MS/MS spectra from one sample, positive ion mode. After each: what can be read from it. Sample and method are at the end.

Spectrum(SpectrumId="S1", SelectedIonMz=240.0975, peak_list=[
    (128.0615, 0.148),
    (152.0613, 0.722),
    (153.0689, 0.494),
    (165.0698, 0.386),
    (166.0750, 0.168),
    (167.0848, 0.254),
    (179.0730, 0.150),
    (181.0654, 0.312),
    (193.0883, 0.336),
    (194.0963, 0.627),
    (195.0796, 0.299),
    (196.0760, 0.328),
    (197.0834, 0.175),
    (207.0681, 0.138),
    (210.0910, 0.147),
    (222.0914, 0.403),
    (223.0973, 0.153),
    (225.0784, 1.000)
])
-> Ion formula probably C15H14NO2+. (p = 0.73). It comes off at 7.9 min.
Annotated peaks: 222.0914 C15H12NO+ (loss of H2O); 210.0910 C14H12NO+ (loss of CH2O); 196.0760 C13H10NO+ (loss of C2H4O); 195.0796 C14H11O+ (loss of CH3NO); 194.0963 C14H12N+ (loss of CH2O2); 181.0654 C13H9O+ (loss of C2H5NO); 167.0848 C13H11+ (loss of C2H3NO2); 165.0698 C13H9+ (loss of C2H5NO2); 153.0689 C12H9+ (loss of C3H5NO2)

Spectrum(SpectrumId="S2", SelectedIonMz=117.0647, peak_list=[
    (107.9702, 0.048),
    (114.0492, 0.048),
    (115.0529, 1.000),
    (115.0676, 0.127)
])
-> Likely formula C4H8N2O2 ([M+H]+, ion C4H9N2O2+). Much of the strong signal is not assigned to this ion. It comes off at 7.4 min.

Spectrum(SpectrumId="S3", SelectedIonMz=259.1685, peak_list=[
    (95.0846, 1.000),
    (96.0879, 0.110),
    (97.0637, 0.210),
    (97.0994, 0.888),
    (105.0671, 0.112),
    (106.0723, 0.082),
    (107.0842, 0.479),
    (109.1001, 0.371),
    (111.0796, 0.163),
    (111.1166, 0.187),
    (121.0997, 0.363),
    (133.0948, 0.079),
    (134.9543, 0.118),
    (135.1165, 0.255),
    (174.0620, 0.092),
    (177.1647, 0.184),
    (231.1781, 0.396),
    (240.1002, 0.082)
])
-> Ion formula probably C17H23O2+. This scan alone may not settle the call. (p = 0.66). It comes off at 7.6 min.
Ranked candidates for C17H22O2 [M+H]+: 3,7-dimethylocta-1,6-dien-3-yl benzoate, C=CC(C)(CCC=C(C)C)OC(=O)c1ccccc1 (0.21); other (0.79)
Annotated peaks: 177.1647 C13H21+ (loss of C4H2O2); 135.1165 C10H15+; 121.0997 C9H13+; 111.1166 C8H15+; 111.0796 C7H11O+; 109.1001 C8H13+; 107.0842 C8H11+; 97.0994 C7H13+; 97.0637 C6H9O+; 95.0846 C7H11+

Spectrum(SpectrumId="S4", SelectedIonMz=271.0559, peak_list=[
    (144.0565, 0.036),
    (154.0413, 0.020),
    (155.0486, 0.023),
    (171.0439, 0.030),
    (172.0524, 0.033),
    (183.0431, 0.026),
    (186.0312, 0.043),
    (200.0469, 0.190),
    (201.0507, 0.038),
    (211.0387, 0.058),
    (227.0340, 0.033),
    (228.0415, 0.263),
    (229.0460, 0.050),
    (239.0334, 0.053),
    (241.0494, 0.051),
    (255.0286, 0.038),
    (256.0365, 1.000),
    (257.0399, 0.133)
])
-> Formula candidates: C15H11O5+ (score 0.27, explains 94%). It comes off at 7.2 min.

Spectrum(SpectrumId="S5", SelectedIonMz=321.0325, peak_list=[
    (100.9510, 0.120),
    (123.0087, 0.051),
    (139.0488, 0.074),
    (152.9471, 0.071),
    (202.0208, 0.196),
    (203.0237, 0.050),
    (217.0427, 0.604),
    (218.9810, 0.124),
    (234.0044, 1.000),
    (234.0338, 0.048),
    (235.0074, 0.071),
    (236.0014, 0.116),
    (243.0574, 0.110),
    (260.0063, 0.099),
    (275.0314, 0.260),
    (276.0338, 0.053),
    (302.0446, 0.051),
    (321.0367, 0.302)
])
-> Likely formula C14H12N2O3S2 ([M+H]+, ion C14H13N2O3S2+). (p = 0.78). It comes off at 7.6 min.
Ranked candidates for C14H12N2O3S2 [M+H]+: COc1ccccc1-c1nc(C2=NC(C(=O)O)CS2)cs1 (in silico) (0.13); other (0.87)
Annotated peaks: 321.0367 C14H13N2O3S2+ precursor; 275.0314 C13H11N2OS2+ (loss of CH2O2); 243.0574 C13H11N2OS+ (loss of CH2O2S); 234.0044 C11H8NOS2+ (loss of C3H5NO2); 139.0488 C6H7N2O2+; 100.9510 C3HS2+

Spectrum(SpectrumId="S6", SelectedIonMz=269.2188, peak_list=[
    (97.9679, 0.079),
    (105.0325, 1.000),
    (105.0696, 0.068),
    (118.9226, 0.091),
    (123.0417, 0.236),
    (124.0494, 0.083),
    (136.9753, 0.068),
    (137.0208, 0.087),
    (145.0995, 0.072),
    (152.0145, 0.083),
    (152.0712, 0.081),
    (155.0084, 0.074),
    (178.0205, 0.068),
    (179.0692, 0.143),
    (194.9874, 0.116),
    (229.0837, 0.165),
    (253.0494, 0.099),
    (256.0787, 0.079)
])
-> Formula candidates: C15H29N2O2+ (score 0.13, explains 38%). It comes off at 8.1 min.

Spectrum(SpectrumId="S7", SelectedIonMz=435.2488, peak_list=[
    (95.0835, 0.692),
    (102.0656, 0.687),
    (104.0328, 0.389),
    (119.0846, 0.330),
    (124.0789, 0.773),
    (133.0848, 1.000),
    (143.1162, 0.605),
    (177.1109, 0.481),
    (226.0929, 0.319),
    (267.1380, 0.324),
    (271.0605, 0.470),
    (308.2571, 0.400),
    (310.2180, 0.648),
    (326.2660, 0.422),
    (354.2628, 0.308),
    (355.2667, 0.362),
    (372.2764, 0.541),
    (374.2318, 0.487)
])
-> By mass alone: 104.0328 C3H6NO3+. It comes off at 7.2 min.

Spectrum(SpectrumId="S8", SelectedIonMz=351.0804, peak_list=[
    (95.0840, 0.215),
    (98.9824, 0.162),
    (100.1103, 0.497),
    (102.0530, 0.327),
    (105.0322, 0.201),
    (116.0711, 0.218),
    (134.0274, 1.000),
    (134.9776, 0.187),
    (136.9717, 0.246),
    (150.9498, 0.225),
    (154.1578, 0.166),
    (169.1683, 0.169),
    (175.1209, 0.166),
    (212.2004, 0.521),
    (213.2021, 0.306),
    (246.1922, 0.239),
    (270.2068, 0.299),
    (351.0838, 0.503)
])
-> Composition C18H16NaO6+; not identified further. Another ion of the same compound would help confirm this. Much of the strong signal is not assigned to this ion. It comes off at 7.7 min.

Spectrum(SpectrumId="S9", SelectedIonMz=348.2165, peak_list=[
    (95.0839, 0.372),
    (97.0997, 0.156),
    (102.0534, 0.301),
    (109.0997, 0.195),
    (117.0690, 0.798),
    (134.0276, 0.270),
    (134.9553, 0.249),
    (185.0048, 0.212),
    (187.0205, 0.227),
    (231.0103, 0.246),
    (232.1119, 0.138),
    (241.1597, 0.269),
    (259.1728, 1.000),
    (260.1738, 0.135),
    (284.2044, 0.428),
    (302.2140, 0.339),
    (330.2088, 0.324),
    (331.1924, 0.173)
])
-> Likely formula C17H33NO4S ([M+H]+, ion C17H34NO4S+). Likely class: Carboxylic acids and derivatives. This scan alone may not settle the call. (p = 0.83). It comes off at 7.3 min.
Ranked candidates for C17H33NO4S [M+H]+: NC(CCSCCCCCCCCCCCCC(=O)O)C(=O)O (in silico) (0.16); other (0.84)
Annotated peaks: 331.1924 C17H31O4S+ (loss of NH3); 330.2088 C17H32NO3S+ (loss of H2O); 302.2140 C16H32NO2S+ (loss of CH2O2); 284.2044 C16H30NOS+ (loss of CH2O2 + H2O); 259.1728 C14H27O2S+ (loss of C3H7NO2); 241.1597 C14H25OS+; 134.0276 C4H8NO2S+; 117.0690 C9H9+; 109.0997 C8H13+; 102.0534 C4H8NO2+; 97.0997 C7H13+; 95.0839 C7H11+

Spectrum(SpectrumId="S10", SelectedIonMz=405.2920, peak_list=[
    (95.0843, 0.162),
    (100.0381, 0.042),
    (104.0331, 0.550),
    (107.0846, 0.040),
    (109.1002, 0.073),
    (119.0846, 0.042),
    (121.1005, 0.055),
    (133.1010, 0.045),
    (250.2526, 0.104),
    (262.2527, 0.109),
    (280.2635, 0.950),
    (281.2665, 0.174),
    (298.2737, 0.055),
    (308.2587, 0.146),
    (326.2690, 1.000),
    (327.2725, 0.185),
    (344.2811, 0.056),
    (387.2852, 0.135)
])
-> Likely formula C20H40N2O6 ([M+H]+, ion C20H41N2O6+). (p = 0.77). It comes off at 7.6 min.
Annotated peaks: 387.2852 C20H39N2O5+ (loss of H2O); 344.2811 C19H38NO4+ (loss of CH3NO2); 326.2690 C19H36NO3+ (loss of CH5NO3); 308.2587 C19H34NO2+ (loss of CH7NO4); 298.2737 C18H36NO2+; 280.2635 C18H34NO+; 262.2527 C18H32N+; 250.2526 C17H32N+; 133.1010 C10H13+; 121.1005 C9H13+; 119.0846 C9H11+; 109.1002 C8H13+; 104.0331 C3H6NO3+; 100.0381 C4H6NO2+; 95.0843 C7H11+

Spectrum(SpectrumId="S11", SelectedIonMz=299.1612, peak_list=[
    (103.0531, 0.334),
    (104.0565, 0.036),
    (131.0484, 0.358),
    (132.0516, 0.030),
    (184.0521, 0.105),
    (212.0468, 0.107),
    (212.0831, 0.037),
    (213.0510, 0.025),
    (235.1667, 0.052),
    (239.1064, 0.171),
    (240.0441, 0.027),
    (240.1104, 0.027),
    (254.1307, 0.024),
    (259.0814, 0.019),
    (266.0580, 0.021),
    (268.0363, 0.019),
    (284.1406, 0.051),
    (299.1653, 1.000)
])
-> Likely calcium adduct ion: CaC13H27N2O3+. (p = 0.62). It comes off at 7.6 min.

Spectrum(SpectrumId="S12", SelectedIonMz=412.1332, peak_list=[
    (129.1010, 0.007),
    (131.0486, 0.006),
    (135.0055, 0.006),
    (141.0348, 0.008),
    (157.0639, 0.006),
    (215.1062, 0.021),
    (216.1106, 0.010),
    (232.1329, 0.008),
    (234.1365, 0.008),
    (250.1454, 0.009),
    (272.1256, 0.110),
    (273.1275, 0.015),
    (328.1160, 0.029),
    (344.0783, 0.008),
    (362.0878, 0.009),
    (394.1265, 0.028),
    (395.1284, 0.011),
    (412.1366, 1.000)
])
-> Tentatively AI-77-F, CC(C)CC(NC(=O)C(O)C1C=CC(=O)O1)C1Cc2cccc(O)c2C(=O)O1 (C20H23NO7, [M+Na]+). (p = 0.59). It comes off at 7.4 min.
Ranked candidates for C20H23NO7 [M+Na]+: AI-77-F, CC(C)CC(NC(=O)C(O)C1C=CC(=O)O1)C1Cc2cccc(O)c2C(=O)O1 (0.59); CC(CO)CC(NC(=O)C(O)C1C=CC(=O)O1)C1Cc2ccccc2C(=O)O1 (in silico) (0.03); other (0.38)
Annotated peaks: 412.1366 C20H23NNaO7+ precursor; 394.1265 C20H21NNaO6+ (loss of H2O); 232.1329 C14H18NO2+; 215.1062 C14H15O2+; 157.0639 C11H9O+; 131.0486 C9H7O+

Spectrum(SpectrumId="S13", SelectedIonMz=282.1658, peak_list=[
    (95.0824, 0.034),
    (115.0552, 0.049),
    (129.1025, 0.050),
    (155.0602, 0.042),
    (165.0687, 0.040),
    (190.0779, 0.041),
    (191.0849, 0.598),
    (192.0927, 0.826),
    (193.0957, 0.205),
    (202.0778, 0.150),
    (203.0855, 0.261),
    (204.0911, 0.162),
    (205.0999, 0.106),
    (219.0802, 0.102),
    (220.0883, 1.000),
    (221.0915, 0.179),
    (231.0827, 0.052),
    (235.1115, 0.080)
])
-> Composition C13H25NNaO4+; not identified further. Another ion of the same compound would help confirm this. Much of the strong signal is not assigned to this ion. It comes off at 7.1 min.

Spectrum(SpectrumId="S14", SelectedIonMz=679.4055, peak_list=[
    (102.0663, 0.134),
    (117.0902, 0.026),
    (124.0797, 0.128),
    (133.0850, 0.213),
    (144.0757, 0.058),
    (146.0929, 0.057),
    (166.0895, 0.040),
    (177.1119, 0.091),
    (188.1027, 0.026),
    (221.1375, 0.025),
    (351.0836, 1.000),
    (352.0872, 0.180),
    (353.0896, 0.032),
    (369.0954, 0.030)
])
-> Ion formula probably C30H63O16+. This scan alone may not settle the call. It comes off at 7.7 min.

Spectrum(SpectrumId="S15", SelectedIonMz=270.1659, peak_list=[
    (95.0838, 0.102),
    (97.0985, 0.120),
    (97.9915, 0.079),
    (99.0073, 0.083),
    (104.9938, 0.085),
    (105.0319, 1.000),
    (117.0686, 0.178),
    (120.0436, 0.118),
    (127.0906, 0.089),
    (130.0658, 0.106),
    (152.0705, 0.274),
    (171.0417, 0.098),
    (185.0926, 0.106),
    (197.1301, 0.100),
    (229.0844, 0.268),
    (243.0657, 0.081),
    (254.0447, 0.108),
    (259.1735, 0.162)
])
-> Formula candidates: C14H24NO4+ (score 0.13, explains 47%). It comes off at 7.6 min.

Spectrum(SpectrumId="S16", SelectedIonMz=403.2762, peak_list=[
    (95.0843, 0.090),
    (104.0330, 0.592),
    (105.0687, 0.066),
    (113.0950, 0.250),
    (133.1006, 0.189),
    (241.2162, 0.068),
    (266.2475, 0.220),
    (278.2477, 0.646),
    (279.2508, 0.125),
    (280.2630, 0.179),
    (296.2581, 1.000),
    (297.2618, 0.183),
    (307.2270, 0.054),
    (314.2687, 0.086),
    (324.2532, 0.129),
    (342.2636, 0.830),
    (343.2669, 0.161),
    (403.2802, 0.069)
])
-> By mass alone: 104.0330 C3H6NO3+. Formula candidates: C20H39N2O6+ (score 0.15, explains 100%). It comes off at 7.7 min.

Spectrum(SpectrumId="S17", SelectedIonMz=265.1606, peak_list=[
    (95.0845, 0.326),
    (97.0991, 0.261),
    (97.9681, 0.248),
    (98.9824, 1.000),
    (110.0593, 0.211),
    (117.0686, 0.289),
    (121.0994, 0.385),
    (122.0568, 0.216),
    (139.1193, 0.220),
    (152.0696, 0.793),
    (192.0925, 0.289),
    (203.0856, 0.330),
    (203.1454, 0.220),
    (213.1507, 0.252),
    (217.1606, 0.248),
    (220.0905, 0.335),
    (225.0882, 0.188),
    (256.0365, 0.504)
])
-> By mass alone: 97.0991 C7H13+. It comes off at 7.3 min.

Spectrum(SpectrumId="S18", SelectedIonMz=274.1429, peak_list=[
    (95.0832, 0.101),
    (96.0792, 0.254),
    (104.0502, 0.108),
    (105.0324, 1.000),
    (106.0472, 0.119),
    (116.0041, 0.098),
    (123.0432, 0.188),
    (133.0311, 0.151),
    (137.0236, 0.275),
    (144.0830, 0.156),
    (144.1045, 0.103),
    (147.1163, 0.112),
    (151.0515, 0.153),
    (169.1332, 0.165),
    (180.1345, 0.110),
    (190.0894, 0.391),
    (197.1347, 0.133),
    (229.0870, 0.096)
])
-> Likely formula C16H19NO3 ([M+H]+, ion C16H20NO3+). (p = 0.76). It comes off at 7.9 min.
Ranked candidates for C16H16O3 [M+NH4]+: ethyl 2-hydroxy-2,2-diphenylacetate, CCOC(=O)C(O)(c1ccccc1)c1ccccc1 (0.14); other (0.86)
Annotated peaks: 229.0870 C14H13O3+ (loss of C2H7N); 147.1163 C11H15+; 137.0236 C7H5O3+; 123.0432 C7H7O2+; 105.0324 C7H5O+; 104.0502 C7H6N+; 96.0792 C6H10N+; 95.0832 C7H11+

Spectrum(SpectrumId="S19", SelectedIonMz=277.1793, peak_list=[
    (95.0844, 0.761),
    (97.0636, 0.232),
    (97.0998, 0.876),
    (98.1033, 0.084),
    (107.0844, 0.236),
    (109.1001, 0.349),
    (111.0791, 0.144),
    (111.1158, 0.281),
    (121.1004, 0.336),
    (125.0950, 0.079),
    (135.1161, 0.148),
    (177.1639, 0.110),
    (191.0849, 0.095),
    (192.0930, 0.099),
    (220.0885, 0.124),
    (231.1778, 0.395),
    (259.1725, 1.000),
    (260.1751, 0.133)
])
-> By mass alone: 111.1158 C8H15+, 97.0998 C7H13+. It comes off at 7.6 min.

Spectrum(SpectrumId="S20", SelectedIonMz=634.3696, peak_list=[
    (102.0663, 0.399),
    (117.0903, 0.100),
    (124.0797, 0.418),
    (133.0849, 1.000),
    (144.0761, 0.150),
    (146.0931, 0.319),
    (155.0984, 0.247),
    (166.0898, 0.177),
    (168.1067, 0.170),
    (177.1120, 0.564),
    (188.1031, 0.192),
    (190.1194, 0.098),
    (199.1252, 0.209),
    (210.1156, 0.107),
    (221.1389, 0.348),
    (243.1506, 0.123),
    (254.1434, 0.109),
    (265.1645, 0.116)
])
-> Ion formula probably C34H53KN5O4+. Another ion of the same compound would help confirm this. (p = 0.66). It comes off at 7.5 min.
Annotated peaks: 188.1031 C7H14N3O3+; 144.0761 C5H10N3O2+; 117.0903 C6H13O2+; 102.0663 C3H8N3O+

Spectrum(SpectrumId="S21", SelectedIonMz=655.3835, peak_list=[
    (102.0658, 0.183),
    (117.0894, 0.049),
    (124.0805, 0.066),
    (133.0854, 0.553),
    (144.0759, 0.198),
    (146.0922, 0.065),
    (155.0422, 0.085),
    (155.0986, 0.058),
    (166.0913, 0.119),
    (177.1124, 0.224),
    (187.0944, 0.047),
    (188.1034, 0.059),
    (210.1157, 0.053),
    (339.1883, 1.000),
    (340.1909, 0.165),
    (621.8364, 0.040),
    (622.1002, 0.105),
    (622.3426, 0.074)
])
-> Likely formula C15H28N2O5 ([2M+Na]+, ion C30H56N4NaO10+). Another ion of the same compound would help confirm this. (p = 0.82). It comes off at 7.1 min.
Annotated peaks: 155.0422 C4H8N2NaO3+; 133.0854 C6H13O3+; 117.0894 C6H13O2+; 102.0658 C3H8N3O+

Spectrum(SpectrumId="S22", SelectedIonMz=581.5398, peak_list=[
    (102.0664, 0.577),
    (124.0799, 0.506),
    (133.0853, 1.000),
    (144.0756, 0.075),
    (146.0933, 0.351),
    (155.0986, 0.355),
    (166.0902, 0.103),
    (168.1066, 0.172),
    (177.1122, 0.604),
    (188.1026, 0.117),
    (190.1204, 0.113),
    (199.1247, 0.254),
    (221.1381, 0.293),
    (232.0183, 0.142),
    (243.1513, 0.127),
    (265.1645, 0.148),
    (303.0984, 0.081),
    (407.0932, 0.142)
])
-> Formula candidates: C37H73O4+ (score 0.13, explains 52%). It comes off at 7.3 min.

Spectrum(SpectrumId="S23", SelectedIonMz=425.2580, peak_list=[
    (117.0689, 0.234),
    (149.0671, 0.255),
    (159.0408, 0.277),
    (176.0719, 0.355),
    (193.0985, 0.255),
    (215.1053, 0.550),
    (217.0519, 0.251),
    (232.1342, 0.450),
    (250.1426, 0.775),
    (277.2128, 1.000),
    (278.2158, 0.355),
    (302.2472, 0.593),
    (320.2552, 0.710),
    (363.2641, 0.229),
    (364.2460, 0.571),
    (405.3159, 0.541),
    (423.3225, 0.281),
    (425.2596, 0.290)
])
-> Formula candidates: C22H37N2O6+ (score 0.18, explains 85%). It comes off at 7.8 min.

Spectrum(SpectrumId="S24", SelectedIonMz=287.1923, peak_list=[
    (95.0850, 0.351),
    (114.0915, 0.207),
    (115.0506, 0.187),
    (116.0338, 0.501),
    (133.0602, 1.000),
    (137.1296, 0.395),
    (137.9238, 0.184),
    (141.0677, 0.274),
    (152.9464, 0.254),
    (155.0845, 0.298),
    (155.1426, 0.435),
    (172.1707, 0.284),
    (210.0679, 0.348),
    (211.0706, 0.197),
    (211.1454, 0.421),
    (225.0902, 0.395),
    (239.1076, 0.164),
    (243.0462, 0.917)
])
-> Ion formula probably C14H27N2O4+. This scan alone may not settle the call. (p = 0.71). It comes off at 7.6 min.
Ranked candidates for C14H26N2O4 [M+H]+: Asn-C10:0, CCCCCCCCCC(=O)NC(CC(N)=O)C(=O)O (in silico) (0.07); other (0.93)
Annotated peaks: 211.1454 C11H19N2O2+ (loss of C3H8O2); 155.1426 C10H19O+; 155.0845 C12H11+; 141.0677 C11H9+; 133.0602 C4H9N2O3+; 116.0338 C4H6NO3+; 115.0506 C4H7N2O2+; 114.0915 C6H12NO+; 95.0850 C7H11+

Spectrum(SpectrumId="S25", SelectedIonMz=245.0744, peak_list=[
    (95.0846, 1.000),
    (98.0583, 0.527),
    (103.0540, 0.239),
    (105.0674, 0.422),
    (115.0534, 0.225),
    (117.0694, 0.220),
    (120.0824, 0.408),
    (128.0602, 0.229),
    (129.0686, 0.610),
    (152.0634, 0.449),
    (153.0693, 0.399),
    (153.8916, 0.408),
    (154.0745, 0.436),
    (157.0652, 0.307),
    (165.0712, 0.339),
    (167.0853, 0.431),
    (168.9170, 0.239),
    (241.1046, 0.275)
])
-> Formula candidates: C10H11F2N2O3+ (score 0.14, explains 73%). It comes off at 8.0 min.

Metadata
Sample origin: Photorhabdus or Xenorhabdus
Acquired on: impact
Preparation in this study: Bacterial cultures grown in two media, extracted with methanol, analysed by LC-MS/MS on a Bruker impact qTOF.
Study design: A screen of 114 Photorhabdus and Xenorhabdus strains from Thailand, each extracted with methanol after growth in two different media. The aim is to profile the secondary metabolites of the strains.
Sample: extract: methanol; method: Bruker impact qTOF LC-MS/MS; material: bacterial culture extract
Title: PhotoXeno Thai screen
Repository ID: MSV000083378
